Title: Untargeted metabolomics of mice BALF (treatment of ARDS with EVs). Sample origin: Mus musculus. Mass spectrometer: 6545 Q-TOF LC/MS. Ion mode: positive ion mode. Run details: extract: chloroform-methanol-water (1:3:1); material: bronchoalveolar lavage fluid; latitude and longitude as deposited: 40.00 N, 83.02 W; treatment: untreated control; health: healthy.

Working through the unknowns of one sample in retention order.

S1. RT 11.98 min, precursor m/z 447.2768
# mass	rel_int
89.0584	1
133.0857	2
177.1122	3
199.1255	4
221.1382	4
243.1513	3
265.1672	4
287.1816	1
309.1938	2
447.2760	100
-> Unassigned.

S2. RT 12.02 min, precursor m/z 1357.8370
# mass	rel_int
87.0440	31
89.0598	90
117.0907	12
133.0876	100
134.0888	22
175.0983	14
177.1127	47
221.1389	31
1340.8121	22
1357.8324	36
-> Unknown.

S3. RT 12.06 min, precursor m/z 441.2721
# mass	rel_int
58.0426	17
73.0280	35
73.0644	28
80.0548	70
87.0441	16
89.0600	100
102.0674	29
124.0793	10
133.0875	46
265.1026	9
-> No confident match or formula.

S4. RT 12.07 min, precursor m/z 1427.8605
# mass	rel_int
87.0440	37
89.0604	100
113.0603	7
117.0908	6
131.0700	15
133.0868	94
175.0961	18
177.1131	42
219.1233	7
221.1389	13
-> Unknown.

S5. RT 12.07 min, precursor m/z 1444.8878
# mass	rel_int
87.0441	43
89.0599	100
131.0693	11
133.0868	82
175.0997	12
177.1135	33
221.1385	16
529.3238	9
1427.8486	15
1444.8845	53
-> No annotation.

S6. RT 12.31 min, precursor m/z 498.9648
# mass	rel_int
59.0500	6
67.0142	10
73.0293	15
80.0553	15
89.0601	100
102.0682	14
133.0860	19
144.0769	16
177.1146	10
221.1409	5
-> Unknown.

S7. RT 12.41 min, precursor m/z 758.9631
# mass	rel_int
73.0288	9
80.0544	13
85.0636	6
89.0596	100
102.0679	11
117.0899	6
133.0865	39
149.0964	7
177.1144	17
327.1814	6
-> Unknown.

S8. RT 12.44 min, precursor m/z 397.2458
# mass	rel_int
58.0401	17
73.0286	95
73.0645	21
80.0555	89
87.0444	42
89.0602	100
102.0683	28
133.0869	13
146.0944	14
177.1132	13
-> Tentative composition C18H37O9+. Possibly formed in the source. Confidence 0.55.
Annotated peaks: 73.0286 = C3H5O2+ | 73.0645 = C4H9O+ | 87.0444 = C4H7O2+ | 89.0602 = C4H9O2+ | 133.0869 = C6H13O3+ | 177.1132 = C8H17O4+

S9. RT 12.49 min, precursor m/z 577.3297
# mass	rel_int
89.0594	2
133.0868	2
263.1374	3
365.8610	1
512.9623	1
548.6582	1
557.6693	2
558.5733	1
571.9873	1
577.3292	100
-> No confident match or formula.

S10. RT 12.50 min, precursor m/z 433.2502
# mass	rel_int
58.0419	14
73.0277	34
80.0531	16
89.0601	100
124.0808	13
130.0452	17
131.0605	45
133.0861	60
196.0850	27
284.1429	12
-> Unassigned.

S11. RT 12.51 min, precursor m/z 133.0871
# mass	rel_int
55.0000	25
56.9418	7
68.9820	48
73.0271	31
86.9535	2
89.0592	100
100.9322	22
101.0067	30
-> Ion C6H13O3+, likely [M+H]+ of C6H12O3; structure open.

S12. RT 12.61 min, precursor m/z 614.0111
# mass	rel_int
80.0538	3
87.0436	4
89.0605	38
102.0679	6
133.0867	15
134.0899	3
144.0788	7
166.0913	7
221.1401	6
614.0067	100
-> Unknown.

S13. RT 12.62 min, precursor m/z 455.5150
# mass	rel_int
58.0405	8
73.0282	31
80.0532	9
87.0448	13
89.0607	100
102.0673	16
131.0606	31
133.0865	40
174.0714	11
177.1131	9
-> Unknown.

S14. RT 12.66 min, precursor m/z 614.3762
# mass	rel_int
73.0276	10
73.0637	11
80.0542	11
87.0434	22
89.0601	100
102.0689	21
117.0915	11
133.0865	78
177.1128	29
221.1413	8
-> Not annotated.

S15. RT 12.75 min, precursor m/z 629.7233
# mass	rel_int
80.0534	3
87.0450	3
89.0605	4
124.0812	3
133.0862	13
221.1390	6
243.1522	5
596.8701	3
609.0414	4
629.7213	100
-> Unknown.

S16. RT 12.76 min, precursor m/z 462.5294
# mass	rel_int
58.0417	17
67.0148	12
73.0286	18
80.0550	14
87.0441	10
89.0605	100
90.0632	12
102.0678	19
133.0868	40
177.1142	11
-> No confident match or formula.

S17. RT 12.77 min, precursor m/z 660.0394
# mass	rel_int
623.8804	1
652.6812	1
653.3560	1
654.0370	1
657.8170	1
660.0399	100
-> Likely inorganic or metal-containing ion. Confidence 0.65.

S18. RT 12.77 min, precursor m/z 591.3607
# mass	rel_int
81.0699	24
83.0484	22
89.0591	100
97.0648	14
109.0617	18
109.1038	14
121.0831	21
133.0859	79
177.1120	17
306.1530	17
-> Likely HO-PEG13-OH, OCCOCCOCCOCCOCCOCCOCCOCCOCCOCCOCCOCCOCCO (C26H54O14, [M+H]+). Confidence 0.83.
Annotated peaks: 81.0699 = C6H9+ | 83.0484 = C5H7O+ | 89.0591 = C4H9O2+ from *CCOCCO | 97.0648 = C6H9O+ | 133.0859 = C6H13O3+ from *CCOCCOCCO | 177.1120 = C8H17O4+ from *CCOCCOCCOCCO
Ranked candidates for C26H54O14 [M+H]+: HO-PEG13-OH, OCCOCCOCCOCCOCCOCCOCCOCCOCCOCCOCCOCCOCCO (0.83) | not listed (0.17)

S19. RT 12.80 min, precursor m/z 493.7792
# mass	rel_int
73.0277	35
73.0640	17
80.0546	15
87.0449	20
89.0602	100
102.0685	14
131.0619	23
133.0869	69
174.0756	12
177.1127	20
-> Unassigned.

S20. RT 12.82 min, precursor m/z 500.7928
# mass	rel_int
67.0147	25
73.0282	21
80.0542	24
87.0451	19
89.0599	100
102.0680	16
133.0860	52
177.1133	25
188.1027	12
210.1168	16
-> Unknown.

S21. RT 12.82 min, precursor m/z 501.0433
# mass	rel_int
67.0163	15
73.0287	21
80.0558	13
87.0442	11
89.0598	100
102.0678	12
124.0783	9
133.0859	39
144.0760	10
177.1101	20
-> No annotation.

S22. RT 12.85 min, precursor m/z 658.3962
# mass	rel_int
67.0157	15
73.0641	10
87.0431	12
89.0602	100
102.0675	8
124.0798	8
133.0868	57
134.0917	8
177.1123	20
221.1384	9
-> Unknown.

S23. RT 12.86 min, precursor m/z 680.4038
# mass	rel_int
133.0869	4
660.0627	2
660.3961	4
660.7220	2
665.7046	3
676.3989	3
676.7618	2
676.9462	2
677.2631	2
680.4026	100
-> Losses from the precursor: HF to 660.3961.

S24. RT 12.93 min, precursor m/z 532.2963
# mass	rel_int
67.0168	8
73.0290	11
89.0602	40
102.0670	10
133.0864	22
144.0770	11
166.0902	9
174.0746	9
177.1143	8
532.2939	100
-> No annotation.

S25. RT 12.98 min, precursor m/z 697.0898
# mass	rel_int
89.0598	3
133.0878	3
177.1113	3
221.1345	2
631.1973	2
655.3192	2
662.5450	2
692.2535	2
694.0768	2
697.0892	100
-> Unknown.

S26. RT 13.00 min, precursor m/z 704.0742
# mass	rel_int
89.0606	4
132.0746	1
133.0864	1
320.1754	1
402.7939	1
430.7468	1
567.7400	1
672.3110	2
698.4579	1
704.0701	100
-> Unknown.

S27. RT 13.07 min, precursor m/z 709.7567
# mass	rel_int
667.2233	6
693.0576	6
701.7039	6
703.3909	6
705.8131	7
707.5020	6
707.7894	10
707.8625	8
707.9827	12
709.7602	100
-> Unknown.

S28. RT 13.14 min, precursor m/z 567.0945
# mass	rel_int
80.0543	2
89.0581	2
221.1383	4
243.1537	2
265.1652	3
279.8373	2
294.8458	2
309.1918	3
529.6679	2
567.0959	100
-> No confident match or formula.

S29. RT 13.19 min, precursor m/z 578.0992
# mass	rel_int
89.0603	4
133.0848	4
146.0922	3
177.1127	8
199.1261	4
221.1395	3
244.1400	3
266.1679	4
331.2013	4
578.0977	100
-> Unassigned.

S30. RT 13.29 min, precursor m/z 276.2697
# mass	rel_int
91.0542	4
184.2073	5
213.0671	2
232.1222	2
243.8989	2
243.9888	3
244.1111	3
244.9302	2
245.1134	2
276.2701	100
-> The ion is C19H34N+.

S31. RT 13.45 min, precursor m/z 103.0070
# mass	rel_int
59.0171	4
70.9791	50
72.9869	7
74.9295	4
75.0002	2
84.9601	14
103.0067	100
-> Likely inorganic or metal-containing ion. Confidence 0.80.

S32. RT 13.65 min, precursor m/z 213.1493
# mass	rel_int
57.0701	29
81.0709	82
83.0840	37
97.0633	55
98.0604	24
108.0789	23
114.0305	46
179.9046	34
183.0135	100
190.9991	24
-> Tentative composition C12H21O3+.

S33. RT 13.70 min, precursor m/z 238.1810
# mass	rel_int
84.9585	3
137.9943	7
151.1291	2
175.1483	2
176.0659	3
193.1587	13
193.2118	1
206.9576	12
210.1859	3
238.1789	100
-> Losses from the precursor: CO to 210.1859, CH3NO to 193.1587.

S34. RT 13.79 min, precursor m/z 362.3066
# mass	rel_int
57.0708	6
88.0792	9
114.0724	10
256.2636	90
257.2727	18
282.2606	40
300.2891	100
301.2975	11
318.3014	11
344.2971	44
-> The ion is C23H40NO2+.
